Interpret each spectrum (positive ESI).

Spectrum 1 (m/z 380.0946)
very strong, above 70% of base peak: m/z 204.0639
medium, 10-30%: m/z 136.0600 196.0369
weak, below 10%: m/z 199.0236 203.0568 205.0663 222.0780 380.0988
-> Tentative composition C15H19NNaO9+. Retention time: 0.6 min.
Assigned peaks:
  380.0988 C15H19NNaO9+ precursor
  204.0639 C9H11NNaO3+
  196.0369 C10H7NNaO2+
  136.0600 C4H10NO4+

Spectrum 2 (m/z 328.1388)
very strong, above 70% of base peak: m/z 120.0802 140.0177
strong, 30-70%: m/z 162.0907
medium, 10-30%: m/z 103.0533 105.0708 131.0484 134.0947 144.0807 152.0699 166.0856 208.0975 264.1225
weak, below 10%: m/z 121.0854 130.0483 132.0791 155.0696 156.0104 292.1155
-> Tentative composition C15H22NO7+. Retention time: 0.8 min.
Assigned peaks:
  264.1225 C14H18NO4+
  208.0975 C11H14NO3+
  166.0856 C9H12NO2+
  162.0907 C10H12NO+
  155.0696 C8H11O3+
  152.0699 C8H10NO2+
  144.0807 C10H10N+
  131.0484 C9H7O+
  120.0802 C8H10N+
  105.0708 C8H9+
Candidates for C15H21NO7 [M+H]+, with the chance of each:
  O=CC(NC(Cc1ccccc1)C(=O)O)C(O)C(O)C(O)CO: 0.17
  O=C(O)C(Cc1ccccc1)NC1OC(CO)C(O)C(O)C1O (in silico): 0.04
  something else: 0.79

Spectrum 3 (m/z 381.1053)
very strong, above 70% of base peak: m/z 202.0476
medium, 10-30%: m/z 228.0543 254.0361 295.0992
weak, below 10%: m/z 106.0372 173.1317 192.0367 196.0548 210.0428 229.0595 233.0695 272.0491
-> The ion is C18H18N2NaO6+. A better scan would help confirm this. Retention time: 1.3 min.
Assigned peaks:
  233.0695 C13H10N2NaO+
  229.0595 C10H10N2NaO3+
  202.0476 C9H9NNaO3+

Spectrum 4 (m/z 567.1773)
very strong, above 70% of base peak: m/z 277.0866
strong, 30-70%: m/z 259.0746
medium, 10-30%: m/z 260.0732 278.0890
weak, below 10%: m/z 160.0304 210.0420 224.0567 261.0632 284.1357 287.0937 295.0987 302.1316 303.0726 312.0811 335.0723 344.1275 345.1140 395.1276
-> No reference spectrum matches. Formula candidates: C18H36N2O16P+ (100% of fragment height). Retention time: 1.6 min.

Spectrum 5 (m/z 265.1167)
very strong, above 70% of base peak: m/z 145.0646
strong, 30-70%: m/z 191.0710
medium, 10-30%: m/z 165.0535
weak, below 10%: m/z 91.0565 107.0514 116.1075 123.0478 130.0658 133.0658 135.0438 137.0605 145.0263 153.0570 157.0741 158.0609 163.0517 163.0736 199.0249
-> C13H17N2O4+; most likely C13H16N2O4 as [M+H]+. No structure assigned. Retention time: 2.0 min.
Assigned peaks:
  191.0710 C11H11O3+
  145.0646 C10H9O+
  137.0605 C8H9O2+
  135.0438 C8H7O2+
  130.0658 C9H8N+

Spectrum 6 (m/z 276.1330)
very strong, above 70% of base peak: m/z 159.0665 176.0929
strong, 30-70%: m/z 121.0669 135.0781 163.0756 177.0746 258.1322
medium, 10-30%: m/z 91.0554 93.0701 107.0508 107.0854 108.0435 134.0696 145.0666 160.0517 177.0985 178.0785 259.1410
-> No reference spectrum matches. No formula scored well. Fragments with one fitting formula: 107.0854 C8H11+, 93.0701 C7H9+. Retention time: 2.7 min.

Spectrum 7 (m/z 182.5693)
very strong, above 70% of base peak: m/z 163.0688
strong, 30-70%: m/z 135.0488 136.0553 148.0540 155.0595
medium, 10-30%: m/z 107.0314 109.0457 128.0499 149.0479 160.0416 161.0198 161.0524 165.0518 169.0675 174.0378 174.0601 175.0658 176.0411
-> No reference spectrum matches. No formula scored well. Retention time: 2.9 min.

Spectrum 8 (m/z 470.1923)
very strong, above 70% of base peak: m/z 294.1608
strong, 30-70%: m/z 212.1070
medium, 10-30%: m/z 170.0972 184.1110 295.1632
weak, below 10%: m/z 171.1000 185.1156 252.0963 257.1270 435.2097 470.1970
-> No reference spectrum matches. No formula scored well. Mass differences fit C6H8O6 to 294.1608. Fragments with one fitting formula: 170.0972 C12H12N+. Retention time: 3.2 min.

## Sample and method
Organism or sample type: Homo sapiens
Instrument: maXis
Study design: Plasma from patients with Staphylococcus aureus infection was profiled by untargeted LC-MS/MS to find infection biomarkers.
Material: plasma
Data set: S aureus infection biomarkers
Keywords: GNPS, Metabolomics, plasma, human
